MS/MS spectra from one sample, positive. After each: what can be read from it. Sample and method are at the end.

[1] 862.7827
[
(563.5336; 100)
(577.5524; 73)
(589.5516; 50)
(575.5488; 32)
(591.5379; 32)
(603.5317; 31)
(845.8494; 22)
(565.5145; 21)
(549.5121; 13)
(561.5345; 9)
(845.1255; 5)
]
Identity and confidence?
Composition C54H104NO6+; not identified further. RT 28.2 min.

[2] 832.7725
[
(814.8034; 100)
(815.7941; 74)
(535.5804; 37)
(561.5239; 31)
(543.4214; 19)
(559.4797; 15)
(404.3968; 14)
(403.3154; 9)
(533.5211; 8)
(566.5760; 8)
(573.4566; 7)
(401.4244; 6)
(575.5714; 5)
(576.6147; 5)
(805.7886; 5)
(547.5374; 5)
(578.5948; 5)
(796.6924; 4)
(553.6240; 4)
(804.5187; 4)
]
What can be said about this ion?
Ion formula probably C53H102NO5+. RT 28.3 min.

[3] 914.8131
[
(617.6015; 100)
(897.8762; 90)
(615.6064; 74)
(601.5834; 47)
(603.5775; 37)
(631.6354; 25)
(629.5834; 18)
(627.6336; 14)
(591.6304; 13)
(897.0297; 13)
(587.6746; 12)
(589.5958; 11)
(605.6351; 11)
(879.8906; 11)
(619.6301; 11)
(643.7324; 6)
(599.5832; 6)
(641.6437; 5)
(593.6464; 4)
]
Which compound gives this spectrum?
Ion formula probably C58H108NO6+. RT 28.3 min.

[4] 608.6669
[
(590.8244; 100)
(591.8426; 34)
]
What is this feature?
Reads as inorganic or metal-containing ion. A better scan would help confirm this. Confidence 0.78. RT 28.3 min.

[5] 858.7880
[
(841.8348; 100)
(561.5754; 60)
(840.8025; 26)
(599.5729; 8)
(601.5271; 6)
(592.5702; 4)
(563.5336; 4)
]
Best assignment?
Ion formula probably C55H104NO5+. A better scan would help confirm this. Some main peaks are unassigned, so the spectrum may be mixed. RT 28.3 min.

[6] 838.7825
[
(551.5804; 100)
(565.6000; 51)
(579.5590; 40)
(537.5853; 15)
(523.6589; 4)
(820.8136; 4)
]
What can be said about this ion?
Ion formula probably C52H104NO6+. RT 28.3 min.

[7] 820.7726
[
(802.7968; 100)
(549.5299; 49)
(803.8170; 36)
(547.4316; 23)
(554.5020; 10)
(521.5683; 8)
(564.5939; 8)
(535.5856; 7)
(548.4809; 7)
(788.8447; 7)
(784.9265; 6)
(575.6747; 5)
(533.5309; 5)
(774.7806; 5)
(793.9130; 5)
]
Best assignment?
Ion formula probably C52H102NO5+. RT 28.4 min.

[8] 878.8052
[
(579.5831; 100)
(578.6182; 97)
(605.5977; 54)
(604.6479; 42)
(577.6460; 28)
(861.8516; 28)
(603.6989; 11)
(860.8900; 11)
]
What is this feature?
Composition C55H106NO6+; not identified further. The selected precursor is its M+2 isotope peak. RT 28.4 min.

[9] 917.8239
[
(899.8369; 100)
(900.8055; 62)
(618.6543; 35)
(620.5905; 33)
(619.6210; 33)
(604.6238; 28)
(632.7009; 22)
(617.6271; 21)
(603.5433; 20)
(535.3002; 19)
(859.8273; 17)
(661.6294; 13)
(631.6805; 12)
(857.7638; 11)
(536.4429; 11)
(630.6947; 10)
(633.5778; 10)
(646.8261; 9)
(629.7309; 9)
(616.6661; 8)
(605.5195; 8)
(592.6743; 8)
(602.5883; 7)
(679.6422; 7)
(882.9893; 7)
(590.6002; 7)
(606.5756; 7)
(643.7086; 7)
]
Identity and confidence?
Composition C57H109N2O6+; not identified further. Another ion of the same compound would help confirm this. RT 28.4 min.

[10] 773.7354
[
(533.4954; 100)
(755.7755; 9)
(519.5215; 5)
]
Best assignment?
Ion formula probably C51H97O4+. Another ion of the same compound would help confirm this. RT 28.5 min.

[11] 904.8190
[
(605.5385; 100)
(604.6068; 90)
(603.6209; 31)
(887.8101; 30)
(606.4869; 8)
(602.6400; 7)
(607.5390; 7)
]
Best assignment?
Ion formula probably C57H108NO6+. The selected precursor is its M+2 isotope peak. RT 28.5 min.

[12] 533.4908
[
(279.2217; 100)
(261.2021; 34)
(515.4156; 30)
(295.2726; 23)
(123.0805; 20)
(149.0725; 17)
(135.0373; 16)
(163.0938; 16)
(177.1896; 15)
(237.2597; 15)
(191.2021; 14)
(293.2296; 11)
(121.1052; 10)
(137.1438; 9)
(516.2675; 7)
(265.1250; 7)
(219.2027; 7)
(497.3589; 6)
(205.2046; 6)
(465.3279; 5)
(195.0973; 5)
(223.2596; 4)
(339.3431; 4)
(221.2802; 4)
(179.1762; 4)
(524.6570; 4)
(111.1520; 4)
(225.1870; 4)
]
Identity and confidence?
Ion formula probably C35H65O3+. A better scan would help confirm this. Some main peaks are unassigned, so the spectrum may be mixed. RT 28.5 min.

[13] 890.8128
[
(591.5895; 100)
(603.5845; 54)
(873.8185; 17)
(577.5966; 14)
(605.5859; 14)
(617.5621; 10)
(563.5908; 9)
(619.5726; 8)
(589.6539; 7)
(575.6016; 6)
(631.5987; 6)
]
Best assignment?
Ion formula probably C56H108NO6+. A better scan would help confirm this. RT 28.5 min.

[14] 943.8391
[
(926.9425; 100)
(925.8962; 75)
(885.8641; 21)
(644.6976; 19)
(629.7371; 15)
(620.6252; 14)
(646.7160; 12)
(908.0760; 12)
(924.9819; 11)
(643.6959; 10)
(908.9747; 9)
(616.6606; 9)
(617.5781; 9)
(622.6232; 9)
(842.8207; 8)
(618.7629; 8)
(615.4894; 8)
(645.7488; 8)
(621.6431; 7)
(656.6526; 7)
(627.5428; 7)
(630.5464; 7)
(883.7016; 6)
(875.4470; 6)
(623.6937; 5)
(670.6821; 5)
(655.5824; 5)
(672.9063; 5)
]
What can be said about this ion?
Ion formula probably C59H111N2O6+. Another ion of the same compound would help confirm this. RT 28.6 min.

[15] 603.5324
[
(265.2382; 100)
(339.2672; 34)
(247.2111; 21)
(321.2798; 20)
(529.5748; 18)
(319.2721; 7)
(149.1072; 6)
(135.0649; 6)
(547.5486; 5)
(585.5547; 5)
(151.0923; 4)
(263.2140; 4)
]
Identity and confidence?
Ion formula probably C39H71O4+. RT 28.6 min.

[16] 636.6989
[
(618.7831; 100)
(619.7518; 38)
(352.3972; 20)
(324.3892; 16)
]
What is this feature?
Reads as inorganic or metal-containing ion. Confidence 0.80. RT 28.6 min.

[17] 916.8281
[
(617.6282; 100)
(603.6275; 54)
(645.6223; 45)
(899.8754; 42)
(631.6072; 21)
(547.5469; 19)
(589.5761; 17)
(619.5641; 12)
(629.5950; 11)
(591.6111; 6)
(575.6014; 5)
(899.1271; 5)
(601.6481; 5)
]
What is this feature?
Ion formula probably C58H110NO6+. RT 28.6 min.

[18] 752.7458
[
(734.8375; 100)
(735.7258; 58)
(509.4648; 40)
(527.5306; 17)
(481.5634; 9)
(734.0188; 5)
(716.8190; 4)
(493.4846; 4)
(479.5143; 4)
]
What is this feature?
Ion formula probably C48H98NO4+. A better scan would help confirm this. RT 28.7 min.

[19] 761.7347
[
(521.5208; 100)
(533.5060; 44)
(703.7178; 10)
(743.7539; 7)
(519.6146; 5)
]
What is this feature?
Ion formula probably C50H97O4+. A better scan would help confirm this. Some main peaks are unassigned, so the spectrum may be mixed. RT 28.7 min.

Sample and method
Source given for the study: soil microbial community
Instrument: LTQ Orbitrap Velos Pro
Preparation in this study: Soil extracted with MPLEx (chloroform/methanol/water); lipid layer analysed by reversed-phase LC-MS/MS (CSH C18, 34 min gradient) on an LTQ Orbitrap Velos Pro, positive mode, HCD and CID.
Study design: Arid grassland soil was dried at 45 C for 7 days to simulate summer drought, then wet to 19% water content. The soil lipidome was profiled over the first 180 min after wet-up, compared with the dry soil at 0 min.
Sample: material: arid grassland soil; method: LC-MS/MS positive mode, reversed-phase lipidomics; treatment: rewetting with water to 19% gravimetric water; time: 90 min after wet-up
Title: Influence of drought and wet-up on the soil lipidome (PNNL Soils SFA)
Keywords: soil lipidomics, drought, wet-up
